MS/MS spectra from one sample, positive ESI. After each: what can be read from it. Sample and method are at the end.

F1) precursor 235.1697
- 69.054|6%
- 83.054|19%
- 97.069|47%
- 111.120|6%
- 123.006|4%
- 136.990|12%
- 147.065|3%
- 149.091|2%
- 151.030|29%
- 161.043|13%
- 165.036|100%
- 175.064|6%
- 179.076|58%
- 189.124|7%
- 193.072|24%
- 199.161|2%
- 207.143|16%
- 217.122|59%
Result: The ion is C15H23O2+. This scan alone may not settle the call. Much of the strong signal is not assigned to this ion. It comes off at 11.8 min.

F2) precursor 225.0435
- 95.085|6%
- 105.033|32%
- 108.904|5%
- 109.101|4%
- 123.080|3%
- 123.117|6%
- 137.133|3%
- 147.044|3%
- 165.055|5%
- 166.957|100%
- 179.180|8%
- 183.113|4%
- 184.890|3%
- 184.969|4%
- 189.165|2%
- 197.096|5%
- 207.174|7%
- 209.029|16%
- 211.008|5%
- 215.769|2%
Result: No annotation. It comes off at 11.8 min.

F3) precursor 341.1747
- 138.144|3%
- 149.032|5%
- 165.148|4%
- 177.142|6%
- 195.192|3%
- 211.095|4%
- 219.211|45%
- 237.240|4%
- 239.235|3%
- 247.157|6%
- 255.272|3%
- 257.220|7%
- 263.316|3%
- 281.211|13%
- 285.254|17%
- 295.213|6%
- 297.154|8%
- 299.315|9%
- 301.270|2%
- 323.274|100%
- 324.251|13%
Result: The ion is C21H25O4+. This scan alone may not settle the call. Much of the strong signal is not assigned to this ion. It comes off at 11.9 min.

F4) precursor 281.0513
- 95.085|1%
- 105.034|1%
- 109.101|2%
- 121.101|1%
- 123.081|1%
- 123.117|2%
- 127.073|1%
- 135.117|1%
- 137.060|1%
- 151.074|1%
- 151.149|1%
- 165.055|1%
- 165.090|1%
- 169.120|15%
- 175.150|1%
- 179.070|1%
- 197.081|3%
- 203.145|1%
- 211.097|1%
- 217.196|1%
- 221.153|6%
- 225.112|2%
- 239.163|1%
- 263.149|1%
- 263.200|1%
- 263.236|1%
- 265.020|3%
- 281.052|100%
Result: Unknown. It comes off at 11.9 min.

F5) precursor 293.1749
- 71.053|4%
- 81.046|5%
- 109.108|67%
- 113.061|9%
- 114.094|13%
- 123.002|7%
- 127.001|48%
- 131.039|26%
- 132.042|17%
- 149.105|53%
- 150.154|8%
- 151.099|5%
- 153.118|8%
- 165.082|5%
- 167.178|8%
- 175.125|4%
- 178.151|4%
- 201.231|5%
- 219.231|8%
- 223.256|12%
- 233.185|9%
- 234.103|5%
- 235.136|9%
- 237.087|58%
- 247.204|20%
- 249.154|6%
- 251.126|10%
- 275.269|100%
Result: The ion is C17H25O4+. This scan alone may not settle the call. Much of the strong signal is not assigned to this ion. It comes off at 12.0 min.

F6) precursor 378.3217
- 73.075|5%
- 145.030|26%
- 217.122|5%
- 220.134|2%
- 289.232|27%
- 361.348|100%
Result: Ion formula probably C20H44NO5+. This scan alone may not settle the call. Much of the strong signal is not assigned to this ion. It comes off at 12.1 min.

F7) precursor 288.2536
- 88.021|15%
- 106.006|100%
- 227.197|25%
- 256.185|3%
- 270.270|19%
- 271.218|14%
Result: Ion formula probably C16H34NO3+. It comes off at 12.1 min.

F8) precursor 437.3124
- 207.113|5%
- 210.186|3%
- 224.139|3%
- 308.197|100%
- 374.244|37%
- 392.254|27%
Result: Tentative formulas, best first: C23H41N4O4+ (score 0.66, explains 85%). The first would be C23H40N4O4 as [M+H]+. If C23H41N4O4+: assigned ions: 392.254 C21H34N3O4+, 374.244 C21H32N3O3+, 308.197 C16H26N3O3+, 207.113 C11H15N2O2+. Precursor loses C2H7N to 392.254. It comes off at 12.1 min.

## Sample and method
Source: Homo sapiens
MS platform: LTQ Orbitrap Velos
Preparation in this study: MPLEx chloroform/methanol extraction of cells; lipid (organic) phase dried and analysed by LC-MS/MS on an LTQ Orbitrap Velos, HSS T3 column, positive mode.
Sample metadata: method: lipidomics LC-MS/MS, positive mode, HSS T3, LTQ Orbitrap Velos; treatment: icMERS-CoV infection; time: 0 h; material: primary lung fibroblasts
Title: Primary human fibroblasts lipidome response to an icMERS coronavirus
